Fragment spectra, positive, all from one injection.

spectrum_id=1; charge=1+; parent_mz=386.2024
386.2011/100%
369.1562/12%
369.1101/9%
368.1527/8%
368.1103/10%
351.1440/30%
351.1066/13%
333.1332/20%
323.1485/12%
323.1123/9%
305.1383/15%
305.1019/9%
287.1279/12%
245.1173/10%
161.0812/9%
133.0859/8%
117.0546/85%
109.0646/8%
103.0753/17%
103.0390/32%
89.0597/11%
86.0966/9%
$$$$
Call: [M+NH4]+ of C15H28O10; a weak lead is COC(=O)COCCOCCOCCOCCOCCOCC(=O)O or something close to it. Confidence 0.51. RT = 255 s.
Possible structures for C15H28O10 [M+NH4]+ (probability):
COC(=O)COCCOCCOCCOCCOCCOCC(=O)O, p=0.25
something else, p=0.75
Peak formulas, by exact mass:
386.2011: precursor
161.0812: C7H13O4+
133.0859: C6H13O3+
117.0546: C5H9O3+
109.0646: C7H9O+
103.0753: C5H11O2+
103.0390: C4H7O3+
89.0597: C4H9O2+

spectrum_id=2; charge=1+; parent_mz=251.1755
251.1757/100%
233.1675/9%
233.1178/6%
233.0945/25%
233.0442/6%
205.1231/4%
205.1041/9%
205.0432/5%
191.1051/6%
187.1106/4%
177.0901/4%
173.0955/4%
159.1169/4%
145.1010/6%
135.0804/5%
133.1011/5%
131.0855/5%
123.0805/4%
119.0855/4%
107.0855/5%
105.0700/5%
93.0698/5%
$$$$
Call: Ion C14H23N2O2+, likely [M+H]+ of C14H22N2O2; structure open. A better scan would help confirm this. Confidence 0.90. RT = 256 s.
Peak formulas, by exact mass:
251.1757: precursor
205.1231: C13H17O2+ (loss of CH6N2)
177.0901: C11H13O2+ (loss of C3H10N2)
173.0955: C12H13O+ (loss of C2H10N2O)
159.1169: C12H15+ (loss of C2H8N2O2)
145.1010: C11H13+ (loss of C3H10N2O2)
135.0804: C9H11O+ (loss of C5H12N2O)
133.1011: C10H13+ (loss of C4H10N2O2)
131.0855: C10H11+ (loss of C4H12N2O2)
123.0805: C8H11O+ (loss of C6H12N2O)
119.0855: C9H11+ (loss of C5H12N2O2)
107.0855: C8H11+ (loss of C6H12N2O2)
105.0700: C8H9+ (loss of C6H14N2O2)
93.0698: C7H9+ (loss of C7H14N2O2)

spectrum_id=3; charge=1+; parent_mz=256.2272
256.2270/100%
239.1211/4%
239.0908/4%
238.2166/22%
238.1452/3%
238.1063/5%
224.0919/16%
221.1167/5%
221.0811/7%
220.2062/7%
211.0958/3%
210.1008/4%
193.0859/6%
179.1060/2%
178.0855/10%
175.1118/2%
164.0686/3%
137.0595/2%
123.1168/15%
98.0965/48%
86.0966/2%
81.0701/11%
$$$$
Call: Ion C15H30NO2+, likely [M+H]+ of C15H29NO2; structure open. Confidence 0.85. RT = 265 s.
Peak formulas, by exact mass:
256.2270: precursor
238.2166: C15H28NO+ (loss of H2O)
220.2062: C15H26N+ (loss of 2 H2O)
123.1168: C9H15+ (loss of C6H15NO2)
98.0965: C6H12N+ (loss of C9H18O2)
86.0966: C5H12N+ (loss of C10H18O2)
81.0701: C6H9+ (loss of C9H21NO2)

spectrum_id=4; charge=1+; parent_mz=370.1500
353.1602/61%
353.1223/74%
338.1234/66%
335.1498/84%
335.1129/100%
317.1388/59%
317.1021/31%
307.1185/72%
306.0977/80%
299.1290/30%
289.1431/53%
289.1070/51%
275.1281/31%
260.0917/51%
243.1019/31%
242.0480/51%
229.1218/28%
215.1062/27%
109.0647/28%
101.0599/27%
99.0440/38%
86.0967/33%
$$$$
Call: Best ion formula, uncertain: C17H24NO8+. Confidence 0.85. RT = 251 s.
Peak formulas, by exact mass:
353.1223: C17H21O8+ (loss of NH3)
338.1234: C16H20NO7+ (loss of CH4O)
335.1129: C17H19O7+ (loss of H2O + NH3)
317.1021: C17H17O6+ (loss of 2 H2O + NH3)
307.1185: C16H19O6+ (loss of CH5NO2)
306.0977: C15H16NO6+ (loss of C2H8O2)
289.1070: C16H17O5+ (loss of CH7NO3)
275.1281: C16H19O4+ (loss of CH5NO4)
260.0917: C14H14NO4+ (loss of C3H10O4)
243.1019: C15H15O3+ (loss of C2H9NO5)
229.1218: C15H17O2+ (loss of C2H7NO6)
215.1062: C14H15O2+ (loss of C3H9NO6)
109.0647: C7H9O+
101.0599: C5H9O2+
99.0440: C5H7O2+

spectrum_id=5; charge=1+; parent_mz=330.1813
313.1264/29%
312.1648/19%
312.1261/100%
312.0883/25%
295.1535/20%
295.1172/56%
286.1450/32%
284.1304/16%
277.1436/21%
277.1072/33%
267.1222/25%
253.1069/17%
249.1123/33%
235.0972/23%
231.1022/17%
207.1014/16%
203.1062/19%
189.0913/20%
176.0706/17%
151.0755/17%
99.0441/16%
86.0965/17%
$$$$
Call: Small ions: 151.0755 C9H11O2+, 99.0441 C5H7O2+, 86.0965 C5H12N+. Commonly read as 86.0965 (leucine or isoleucine immonium), though other structures fit. RT = 252 s

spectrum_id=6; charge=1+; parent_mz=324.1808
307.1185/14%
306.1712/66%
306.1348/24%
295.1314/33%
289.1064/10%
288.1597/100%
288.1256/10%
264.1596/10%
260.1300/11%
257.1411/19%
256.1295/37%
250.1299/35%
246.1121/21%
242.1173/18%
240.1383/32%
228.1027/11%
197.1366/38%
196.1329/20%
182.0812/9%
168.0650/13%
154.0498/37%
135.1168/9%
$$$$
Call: Ion C17H26NO5+, likely [M+H]+ of C17H25NO5; structure open. Confidence 0.77. RT = 264 s.
Peak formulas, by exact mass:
288.1597: C17H22NO3+ (loss of 2 H2O)
264.1596: C15H22NO3+ (loss of C2H4O2)
257.1411: C16H19NO2+•
246.1121: C14H16NO3+ (loss of C3H10O2)
242.1173: C15H16NO2+ (loss of C2H10O3)
240.1383: C16H18NO+ (loss of CH8O4)
228.1027: C14H14NO2+ (loss of C3H12O3)
196.1329: C11H18NO2+ (loss of C6H8O3)
182.0812: C9H12NO3+ (loss of C8H14O2)
168.0650: C8H10NO3+ (loss of C9H16O2)
154.0498: C7H8NO3+ (loss of C10H18O2)
135.1168: C10H15+ (loss of C7H11NO5)

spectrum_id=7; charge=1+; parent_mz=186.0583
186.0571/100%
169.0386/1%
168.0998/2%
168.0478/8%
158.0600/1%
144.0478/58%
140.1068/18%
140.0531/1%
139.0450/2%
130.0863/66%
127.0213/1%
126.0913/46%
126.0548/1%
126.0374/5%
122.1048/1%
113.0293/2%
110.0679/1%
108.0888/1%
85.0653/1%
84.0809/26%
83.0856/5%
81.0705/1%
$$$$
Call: Ion C8H12NO2S+, likely [M+H]+ of C8H11NO2S; structure open. Confidence 0.80. RT = 258 s.
Possible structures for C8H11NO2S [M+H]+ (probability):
CC(=O)OCCc1scnc1C, p=0.19
1-[5-(2-hydroxyethyl)-4-methyl-1,3-thiazol-2-yl]ethanone, CC(=O)c1nc(C)c(CCO)s1, p=0.03
something else, p=0.78
Peak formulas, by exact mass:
186.0571: precursor
168.0478: C8H10NOS+ (loss of H2O)
144.0478: C6H10NOS+ (loss of C2H2O)
126.0913: C7H12NO+ (loss of COS)
126.0374: C6H8NS+ (loss of C2H4O2)
84.0809: C5H10N+ (loss of C3H2O2S)
83.0856: C6H11+ (loss of C2HNO2S)

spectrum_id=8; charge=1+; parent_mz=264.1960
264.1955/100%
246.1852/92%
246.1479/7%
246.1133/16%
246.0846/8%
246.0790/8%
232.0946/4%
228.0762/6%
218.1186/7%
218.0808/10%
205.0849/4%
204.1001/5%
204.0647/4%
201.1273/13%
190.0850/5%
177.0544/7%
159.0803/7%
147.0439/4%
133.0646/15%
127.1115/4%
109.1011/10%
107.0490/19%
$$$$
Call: The ion is C16H26NO2+. A better scan would help confirm this. Confidence 0.92. RT = 259 s.
Peak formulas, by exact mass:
264.1955: precursor
246.1852: C16H24NO+ (loss of H2O)
201.1273: C14H17O+ (loss of C2H9NO)
133.0646: C9H9O+ (loss of C7H17NO)
127.1115: C8H15O+ (loss of C8H11NO)
109.1011: C8H13+ (loss of C8H13NO2)
107.0490: C7H7O+ (loss of C9H19NO)

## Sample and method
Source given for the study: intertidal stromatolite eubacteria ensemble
Acquired on: Q Exactive
This injection: site: S10; method: C18 reverse phase, positive ESI, Q Exactive; material: pool water (dissolved organic matter); setting: stromatolite barrage pool
Study: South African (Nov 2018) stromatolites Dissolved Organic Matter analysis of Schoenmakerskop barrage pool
